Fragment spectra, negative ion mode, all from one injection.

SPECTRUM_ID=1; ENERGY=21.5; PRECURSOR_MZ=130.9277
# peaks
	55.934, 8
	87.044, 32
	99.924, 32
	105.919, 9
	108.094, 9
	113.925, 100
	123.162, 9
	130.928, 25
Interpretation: Likely inorganic or metal-containing ion. (p = 0.80). It comes off at 15.7 min.

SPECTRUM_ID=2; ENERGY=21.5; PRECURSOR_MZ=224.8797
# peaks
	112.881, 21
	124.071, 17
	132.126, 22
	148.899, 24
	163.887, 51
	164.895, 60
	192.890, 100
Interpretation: Likely inorganic or metal-containing ion. (p = 0.80). It comes off at 15.6 min.

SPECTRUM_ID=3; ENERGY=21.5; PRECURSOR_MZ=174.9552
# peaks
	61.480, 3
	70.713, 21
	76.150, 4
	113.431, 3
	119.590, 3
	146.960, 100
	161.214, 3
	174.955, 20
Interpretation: Likely inorganic or metal-containing ion. This scan alone may not settle the call. (p = 0.78). It comes off at 15.7 min.

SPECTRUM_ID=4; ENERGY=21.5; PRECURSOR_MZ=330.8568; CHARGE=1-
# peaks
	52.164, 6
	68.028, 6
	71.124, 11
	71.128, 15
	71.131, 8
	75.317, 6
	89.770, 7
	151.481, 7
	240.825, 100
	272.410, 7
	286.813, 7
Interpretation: Likely inorganic or metal-containing ion. This scan alone may not settle the call. (p = 0.78). It comes off at 15.8 min.

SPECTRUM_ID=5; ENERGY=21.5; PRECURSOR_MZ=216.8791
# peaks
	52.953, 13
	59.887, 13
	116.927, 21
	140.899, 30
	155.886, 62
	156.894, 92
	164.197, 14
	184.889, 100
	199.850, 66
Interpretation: Likely inorganic or metal-containing ion. (p = 0.80) The spectrum may be mixed. It comes off at 15.8 min.

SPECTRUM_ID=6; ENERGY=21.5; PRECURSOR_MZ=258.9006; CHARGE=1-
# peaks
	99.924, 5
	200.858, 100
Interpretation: Likely inorganic or metal-containing ion. This scan alone may not settle the call. (p = 0.78). It comes off at 15.8 min.

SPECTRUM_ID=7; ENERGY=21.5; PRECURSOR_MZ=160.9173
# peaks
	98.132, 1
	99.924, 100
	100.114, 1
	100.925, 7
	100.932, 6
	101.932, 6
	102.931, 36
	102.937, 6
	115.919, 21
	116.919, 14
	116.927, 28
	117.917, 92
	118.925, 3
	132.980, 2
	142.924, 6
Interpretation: Likely inorganic or metal-containing ion. (p = 0.80) The spectrum may be mixed. It comes off at 15.8 min.

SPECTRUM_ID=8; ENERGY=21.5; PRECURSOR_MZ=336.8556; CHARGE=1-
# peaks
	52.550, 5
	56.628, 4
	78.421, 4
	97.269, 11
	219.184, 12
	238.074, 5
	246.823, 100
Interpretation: Likely inorganic or metal-containing ion. This scan alone may not settle the call. (p = 0.78). It comes off at 15.8 min.

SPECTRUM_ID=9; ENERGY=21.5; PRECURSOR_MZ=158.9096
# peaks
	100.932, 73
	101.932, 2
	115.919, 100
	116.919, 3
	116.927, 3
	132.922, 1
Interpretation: Likely inorganic or metal-containing ion. (p = 0.80) The spectrum may be mixed. It comes off at 15.8 min.

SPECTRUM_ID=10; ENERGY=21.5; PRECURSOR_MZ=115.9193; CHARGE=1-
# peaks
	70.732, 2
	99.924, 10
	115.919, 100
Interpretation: Likely inorganic or metal-containing ion. This scan alone may not settle the call. (p = 0.78). It comes off at 15.7 min.

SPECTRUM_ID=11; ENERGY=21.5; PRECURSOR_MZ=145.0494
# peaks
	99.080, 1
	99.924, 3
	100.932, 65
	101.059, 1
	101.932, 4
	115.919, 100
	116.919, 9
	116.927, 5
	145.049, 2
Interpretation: Likely inorganic or metal-containing ion. (p = 0.80) The spectrum may be mixed. It comes off at 15.6 min.

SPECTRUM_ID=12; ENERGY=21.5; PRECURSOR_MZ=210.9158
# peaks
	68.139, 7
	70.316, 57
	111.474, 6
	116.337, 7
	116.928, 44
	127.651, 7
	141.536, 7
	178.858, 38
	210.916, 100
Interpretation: Likely inorganic or metal-containing ion. This scan alone may not settle the call. (p = 0.78). It comes off at 15.6 min.

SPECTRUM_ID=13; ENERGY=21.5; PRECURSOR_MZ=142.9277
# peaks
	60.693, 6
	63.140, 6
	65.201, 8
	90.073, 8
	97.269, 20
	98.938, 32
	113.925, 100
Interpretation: Likely inorganic or metal-containing ion. This scan alone may not settle the call. (p = 0.78). It comes off at 15.7 min.

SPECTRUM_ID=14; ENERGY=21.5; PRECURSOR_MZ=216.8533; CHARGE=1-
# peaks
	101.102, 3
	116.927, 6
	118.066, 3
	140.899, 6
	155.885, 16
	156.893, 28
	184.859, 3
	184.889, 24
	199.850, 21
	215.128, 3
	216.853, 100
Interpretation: Likely inorganic or metal-containing ion. (p = 0.80). It comes off at 15.8 min.

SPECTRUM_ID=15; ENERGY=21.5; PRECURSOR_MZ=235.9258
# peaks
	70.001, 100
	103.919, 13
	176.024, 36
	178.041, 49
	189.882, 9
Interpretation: Likely inorganic or metal-containing ion. This scan alone may not settle the call. (p = 0.78). It comes off at 15.7 min.

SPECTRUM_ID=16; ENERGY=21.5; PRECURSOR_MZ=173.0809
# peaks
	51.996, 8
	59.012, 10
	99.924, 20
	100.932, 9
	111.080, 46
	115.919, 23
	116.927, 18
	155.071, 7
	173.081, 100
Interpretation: Likely inorganic or metal-containing ion. This scan alone may not settle the call. (p = 0.78). It comes off at 15.7 min.

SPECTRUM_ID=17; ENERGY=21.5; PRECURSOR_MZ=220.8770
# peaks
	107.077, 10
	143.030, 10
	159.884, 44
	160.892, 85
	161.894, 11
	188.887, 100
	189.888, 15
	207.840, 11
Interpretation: Likely inorganic or metal-containing ion. (p = 0.80). It comes off at 15.7 min.

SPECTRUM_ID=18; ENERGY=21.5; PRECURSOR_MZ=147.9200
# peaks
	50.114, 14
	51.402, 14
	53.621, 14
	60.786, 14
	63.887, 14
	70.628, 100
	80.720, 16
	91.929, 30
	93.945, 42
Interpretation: Likely inorganic or metal-containing ion. This scan alone may not settle the call. (p = 0.78). It comes off at 15.7 min.

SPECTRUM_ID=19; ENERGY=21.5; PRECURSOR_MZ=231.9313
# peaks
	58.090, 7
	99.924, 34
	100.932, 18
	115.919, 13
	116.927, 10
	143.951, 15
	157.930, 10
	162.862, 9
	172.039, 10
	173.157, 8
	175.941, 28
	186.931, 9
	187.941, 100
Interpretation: Likely inorganic or metal-containing ion. (p = 0.80). It comes off at 15.7 min.

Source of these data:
Species: Solanum lycopersicum
Mass spectrometer: Thermo Q Exactive Plus Orbitrap
Preparation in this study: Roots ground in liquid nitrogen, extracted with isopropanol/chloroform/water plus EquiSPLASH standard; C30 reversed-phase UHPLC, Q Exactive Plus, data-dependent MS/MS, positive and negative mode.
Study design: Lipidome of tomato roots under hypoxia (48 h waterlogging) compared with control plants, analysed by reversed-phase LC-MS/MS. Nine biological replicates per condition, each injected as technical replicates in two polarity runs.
This injection: extract: isopropanol/chloroform/methanol lipid extraction; strain: Moneymaker; treatment: control (no waterlogging); material: roots; method: C30 reversed phase, negative mode
Project: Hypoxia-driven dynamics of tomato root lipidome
